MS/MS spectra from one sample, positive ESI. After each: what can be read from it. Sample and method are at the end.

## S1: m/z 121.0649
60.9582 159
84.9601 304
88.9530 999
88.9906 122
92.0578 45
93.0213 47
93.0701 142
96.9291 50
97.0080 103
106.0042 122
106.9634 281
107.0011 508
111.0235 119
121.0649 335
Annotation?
Mass differences fit CO to 93.0701. Tentative composition C8H9O+. The call may need more than this one scan. Some main peaks are unassigned, so the spectrum may be mixed. It comes off at 21.1 min.

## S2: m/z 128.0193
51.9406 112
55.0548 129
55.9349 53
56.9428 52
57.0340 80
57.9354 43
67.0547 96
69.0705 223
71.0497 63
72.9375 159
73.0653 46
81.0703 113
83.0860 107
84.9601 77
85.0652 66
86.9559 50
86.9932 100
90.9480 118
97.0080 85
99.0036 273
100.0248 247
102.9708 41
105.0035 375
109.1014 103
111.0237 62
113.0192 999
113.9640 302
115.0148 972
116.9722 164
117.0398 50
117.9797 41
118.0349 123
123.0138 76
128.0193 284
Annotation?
Mass differences fit CO to 100.0248. It comes off at 21.1 min.

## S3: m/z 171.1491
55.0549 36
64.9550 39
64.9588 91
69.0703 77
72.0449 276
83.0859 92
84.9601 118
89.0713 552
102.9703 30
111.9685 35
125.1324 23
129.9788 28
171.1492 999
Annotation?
Peaks explained: 89.0713 C3H9N2O+, 83.0859 C6H11+, 72.0449 C3H6NO+, 69.0703 C5H9+. Tentatively 3-Cyclohexyl-1,1-dimethylurea, CN(C)C(=O)NC1CCCCC1 (C9H18N2O, [M+H]+). Confidence 0.62. It comes off at 21.1 min.
Candidates for C9H18N2O [M+H]+, with the chance of each: 3-Cyclohexyl-1,1-dimethylurea, CN(C)C(=O)NC1CCCCC1, p=62%; not listed, p=38%

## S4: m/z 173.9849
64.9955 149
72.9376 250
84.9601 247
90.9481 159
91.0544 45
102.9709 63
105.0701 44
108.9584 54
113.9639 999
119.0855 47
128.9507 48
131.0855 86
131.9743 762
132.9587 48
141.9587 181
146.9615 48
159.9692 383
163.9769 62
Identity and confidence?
Likely inorganic or metal-containing ion. Confidence 0.80. It comes off at 21.1 min.

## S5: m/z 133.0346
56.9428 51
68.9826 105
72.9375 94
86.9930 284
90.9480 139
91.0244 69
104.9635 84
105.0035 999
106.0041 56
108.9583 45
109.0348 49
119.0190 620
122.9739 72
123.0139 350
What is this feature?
Reads as magnesium adduct ion (MgC3H9O4+). Confidence 0.97. It comes off at 21.1 min.

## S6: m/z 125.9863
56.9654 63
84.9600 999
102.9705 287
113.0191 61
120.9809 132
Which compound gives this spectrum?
Reads as calcium adduct ion (CaC3H4NO2+). Confidence 0.65. It comes off at 21.1 min.

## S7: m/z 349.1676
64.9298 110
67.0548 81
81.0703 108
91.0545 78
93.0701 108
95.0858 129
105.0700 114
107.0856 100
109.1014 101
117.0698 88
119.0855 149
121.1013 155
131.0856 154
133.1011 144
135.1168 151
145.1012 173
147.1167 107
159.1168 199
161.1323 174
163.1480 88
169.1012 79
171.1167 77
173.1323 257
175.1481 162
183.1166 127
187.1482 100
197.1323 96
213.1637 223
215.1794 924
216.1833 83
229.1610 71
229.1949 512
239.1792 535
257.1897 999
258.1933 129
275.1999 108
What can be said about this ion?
Low-mass fragments fit 173.1323 C13H17+, 161.1323 C12H17+, 159.1168 C12H15+. Tentative formulas, best first: C19H26ClN2O2+ 0.49; C18H26N2O3P+ 0.33. It comes off at 21.1 min.

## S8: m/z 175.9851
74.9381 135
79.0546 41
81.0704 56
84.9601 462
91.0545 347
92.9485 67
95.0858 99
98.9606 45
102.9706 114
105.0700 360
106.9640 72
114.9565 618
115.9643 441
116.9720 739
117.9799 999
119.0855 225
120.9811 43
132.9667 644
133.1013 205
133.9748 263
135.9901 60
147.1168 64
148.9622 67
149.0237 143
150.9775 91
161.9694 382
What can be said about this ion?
Likely inorganic or metal-containing ion. Confidence 0.80. It comes off at 21.1 min.

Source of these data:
Species: Pavona decussata
MS platform: ThermoTM Q-ExactiveTM mass spectrometer
Study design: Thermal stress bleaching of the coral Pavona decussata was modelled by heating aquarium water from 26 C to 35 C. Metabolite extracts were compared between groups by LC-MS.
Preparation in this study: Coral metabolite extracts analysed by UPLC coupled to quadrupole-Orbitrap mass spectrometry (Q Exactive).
Material: coral
Study: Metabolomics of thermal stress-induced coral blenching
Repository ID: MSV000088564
